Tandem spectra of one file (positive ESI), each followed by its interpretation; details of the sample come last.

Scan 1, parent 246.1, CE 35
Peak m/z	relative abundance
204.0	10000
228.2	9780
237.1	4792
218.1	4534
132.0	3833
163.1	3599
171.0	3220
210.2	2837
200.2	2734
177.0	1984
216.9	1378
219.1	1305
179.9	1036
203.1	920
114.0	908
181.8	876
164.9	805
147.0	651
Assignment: Best ion formula, uncertain: C13H16N3O2+. This scan alone may not settle the call. Retention time: 16.3 min.

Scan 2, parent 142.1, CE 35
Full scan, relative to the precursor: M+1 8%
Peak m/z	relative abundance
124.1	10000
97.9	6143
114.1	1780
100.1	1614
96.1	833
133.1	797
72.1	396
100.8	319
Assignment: Composition C6H12N3O+; not identified further. This scan alone may not settle the call. Retention time: 15.2 min.

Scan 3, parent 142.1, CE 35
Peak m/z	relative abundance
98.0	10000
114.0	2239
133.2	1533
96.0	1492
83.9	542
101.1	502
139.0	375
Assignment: Composition C6H12N3O+; not identified further. This scan alone may not settle the call. Retention time: 15.2 min.

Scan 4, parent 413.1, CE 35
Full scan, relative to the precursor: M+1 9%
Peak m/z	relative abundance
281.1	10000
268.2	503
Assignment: [M+H]+ of C15H20N6O8; best candidate, uncertain: N6-Threonylcarbamoyladenosine, CC(O)C(NC(=O)Nc1ncnc2c1ncn2C1OC(CO)C(O)C1O)C(=O)O. This scan alone may not settle the call. Retention time: 15.9 min.
Possible structures for C15H20N6O8 [M+H]+ (probability): N6-Threonylcarbamoyladenosine, CC(O)C(NC(=O)Nc1ncnc2c1ncn2C1OC(CO)C(O)C1O)C(=O)O (55%); other (45%)

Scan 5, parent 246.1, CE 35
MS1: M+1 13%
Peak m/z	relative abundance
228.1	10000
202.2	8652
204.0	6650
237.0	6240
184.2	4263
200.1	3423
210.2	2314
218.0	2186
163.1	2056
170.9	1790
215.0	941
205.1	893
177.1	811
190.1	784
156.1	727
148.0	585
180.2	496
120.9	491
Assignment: Best ion formula, uncertain: C13H16N3O2+. This scan alone may not settle the call. Retention time: 16.4 min.

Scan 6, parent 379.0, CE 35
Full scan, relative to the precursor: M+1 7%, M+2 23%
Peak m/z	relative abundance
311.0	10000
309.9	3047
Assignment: Reads as inorganic or metal-containing ion. Retention time: 15.0 min.

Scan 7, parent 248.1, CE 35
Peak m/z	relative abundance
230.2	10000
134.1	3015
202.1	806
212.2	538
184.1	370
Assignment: Best ion formula, uncertain: C11H22NO5+. This scan alone may not settle the call. Retention time: 14.9 min.

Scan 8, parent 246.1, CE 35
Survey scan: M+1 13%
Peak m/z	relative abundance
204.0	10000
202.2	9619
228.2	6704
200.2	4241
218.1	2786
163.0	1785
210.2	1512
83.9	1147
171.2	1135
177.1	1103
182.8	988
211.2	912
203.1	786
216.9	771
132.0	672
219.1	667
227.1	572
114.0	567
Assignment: Best ion formula, uncertain: C13H16N3O2+. This scan alone may not settle the call. Retention time: 16.4 min.

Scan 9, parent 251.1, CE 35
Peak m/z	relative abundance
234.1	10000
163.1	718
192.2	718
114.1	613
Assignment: Best ion formula, uncertain: C13H19N2O3+. This scan alone may not settle the call. Retention time: 14.8 min.

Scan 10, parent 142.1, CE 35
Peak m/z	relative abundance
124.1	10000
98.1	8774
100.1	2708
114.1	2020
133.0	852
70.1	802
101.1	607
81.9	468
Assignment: Composition C6H12N3O+; not identified further. This scan alone may not settle the call. Retention time: 15.1 min.

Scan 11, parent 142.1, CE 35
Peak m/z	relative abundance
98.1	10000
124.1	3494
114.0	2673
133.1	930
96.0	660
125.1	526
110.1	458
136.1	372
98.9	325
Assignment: Best ion formula, uncertain: C6H12N3O+. This scan alone may not settle the call. Retention time: 14.7 min.

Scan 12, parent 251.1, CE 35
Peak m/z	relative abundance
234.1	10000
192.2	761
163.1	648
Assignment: Best ion formula, uncertain: C13H19N2O3+. This scan alone may not settle the call. Retention time: 14.8 min.

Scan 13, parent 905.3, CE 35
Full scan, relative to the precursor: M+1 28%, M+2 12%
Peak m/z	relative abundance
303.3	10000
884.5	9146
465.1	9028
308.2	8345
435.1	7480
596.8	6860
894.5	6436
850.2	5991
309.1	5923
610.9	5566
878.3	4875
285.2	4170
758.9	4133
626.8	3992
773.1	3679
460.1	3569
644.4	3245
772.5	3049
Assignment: Best ion formula, uncertain: C38H49O25+. Retention time: 15.9 min.
Possible structures for C38H48O25 [M+H]+ (probability): Aescuflavoside, CC1OC(OCC2OC(Oc3c(-c4ccc(O)c(OC5OC(CO)C(O)C(O)C5O)c4)oc4cc(O)cc(O)c4c3=O)C(OC3OCC(O)C(O)C3O)C(O)C2O)C(O)C(O)C1O (20%); other (80%)

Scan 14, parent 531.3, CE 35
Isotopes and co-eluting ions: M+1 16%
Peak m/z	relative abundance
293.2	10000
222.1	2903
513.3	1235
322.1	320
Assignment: [M+H]+ of C28H42N4O6; best candidate, uncertain: Kukoamine A, O=C(CCc1ccc(O)c(O)c1)NCCCNCCCCNCCCNC(=O)CCc1ccc(O)c(O)c1. This scan alone may not settle the call. Retention time: 14.7 min.
Possible structures for C28H42N4O6 [M+H]+ (probability): Kukoamine A, O=C(CCc1ccc(O)c(O)c1)NCCCNCCCCNCCCNC(=O)CCc1ccc(O)c(O)c1 (52%); Kukoamine B, NCCCN(CCCCNCCCNC(=O)CCc1ccc(O)c(O)c1)C(=O)CCc1ccc(O)c(O)c1 (4%); Kukoamine C, NCCCN(CCCCN(CCCN)C(=O)CCc1ccc(O)c(O)c1)C(=O)CCc1ccc(O)c(O)c1 (3%); other (41%)

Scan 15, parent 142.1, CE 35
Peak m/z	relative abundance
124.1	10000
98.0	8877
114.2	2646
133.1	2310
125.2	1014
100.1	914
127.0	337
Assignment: Best ion formula, uncertain: C6H12N3O+. This scan alone may not settle the call. Retention time: 14.6 min.

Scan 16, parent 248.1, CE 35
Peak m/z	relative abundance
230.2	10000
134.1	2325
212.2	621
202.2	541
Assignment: Best ion formula, uncertain: C11H22NO5+. This scan alone may not settle the call. Retention time: 14.9 min.

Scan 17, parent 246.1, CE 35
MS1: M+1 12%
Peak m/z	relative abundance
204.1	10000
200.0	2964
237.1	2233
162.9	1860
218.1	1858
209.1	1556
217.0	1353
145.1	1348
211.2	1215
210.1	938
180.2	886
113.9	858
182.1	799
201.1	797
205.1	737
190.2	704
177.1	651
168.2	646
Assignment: Best ion formula, uncertain: C13H16N3O2+. This scan alone may not settle the call. Retention time: 16.5 min.

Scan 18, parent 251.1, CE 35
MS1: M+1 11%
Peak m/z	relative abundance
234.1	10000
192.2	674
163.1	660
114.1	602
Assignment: Best ion formula, uncertain: C13H19N2O3+. This scan alone may not settle the call. Retention time: 14.8 min.

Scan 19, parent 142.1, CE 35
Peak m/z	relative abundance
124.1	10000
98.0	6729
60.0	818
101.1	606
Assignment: Best ion formula, uncertain: C6H12N3O+. This scan alone may not settle the call. Retention time: 14.6 min.

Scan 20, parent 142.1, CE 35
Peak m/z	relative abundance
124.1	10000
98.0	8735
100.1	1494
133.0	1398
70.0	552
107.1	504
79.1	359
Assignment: Composition C6H12N3O+; not identified further. This scan alone may not settle the call. Retention time: 15.1 min.

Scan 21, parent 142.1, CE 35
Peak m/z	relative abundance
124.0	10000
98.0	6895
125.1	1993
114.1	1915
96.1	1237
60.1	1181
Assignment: Composition C6H12N3O+; not identified further. This scan alone may not settle the call. Retention time: 15.2 min.

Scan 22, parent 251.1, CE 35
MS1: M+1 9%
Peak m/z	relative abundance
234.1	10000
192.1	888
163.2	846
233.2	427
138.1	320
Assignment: Best ion formula, uncertain: C13H19N2O3+. This scan alone may not settle the call. Retention time: 14.9 min.

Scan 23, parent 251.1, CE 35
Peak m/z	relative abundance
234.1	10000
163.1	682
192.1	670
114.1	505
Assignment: Best ion formula, uncertain: C13H19N2O3+. This scan alone may not settle the call. Retention time: 14.8 min.

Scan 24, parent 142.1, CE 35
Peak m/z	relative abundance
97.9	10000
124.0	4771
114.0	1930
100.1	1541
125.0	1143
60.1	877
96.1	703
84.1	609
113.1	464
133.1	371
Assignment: Best ion formula, uncertain: C6H12N3O+. This scan alone may not settle the call. Retention time: 14.7 min.

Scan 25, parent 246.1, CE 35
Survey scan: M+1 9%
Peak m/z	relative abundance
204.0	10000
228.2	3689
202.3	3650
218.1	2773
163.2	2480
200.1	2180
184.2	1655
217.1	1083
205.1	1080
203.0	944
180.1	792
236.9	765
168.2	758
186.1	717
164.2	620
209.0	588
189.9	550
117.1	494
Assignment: Best ion formula, uncertain: C13H16N3O2+. This scan alone may not settle the call. Retention time: 16.5 min.

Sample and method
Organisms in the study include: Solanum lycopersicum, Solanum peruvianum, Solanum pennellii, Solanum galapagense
Instrument: LTQ-FT (Thermo Fisher Scientific)
Sample: tissue: fruit; organism: Solanum galapagense; cultivar: LA1408
Data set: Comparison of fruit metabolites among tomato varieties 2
